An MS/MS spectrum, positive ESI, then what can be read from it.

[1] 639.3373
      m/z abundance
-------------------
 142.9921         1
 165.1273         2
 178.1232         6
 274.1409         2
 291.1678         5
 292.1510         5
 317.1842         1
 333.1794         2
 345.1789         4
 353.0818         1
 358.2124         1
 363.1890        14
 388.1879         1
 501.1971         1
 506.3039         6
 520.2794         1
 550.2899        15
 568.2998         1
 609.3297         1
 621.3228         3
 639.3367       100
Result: Candidate ion formulas, none certain: C32H48N4NaO8+ (92% of fragment height). Observed at 4.9 min.

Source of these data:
Organisms in the study include: Pseudomonas, Bacillus, Melon
Acquired on: Q Exactive
Sample: material: soil; treatment: Pseudomonas 1606
Study: bacterized plants
Repository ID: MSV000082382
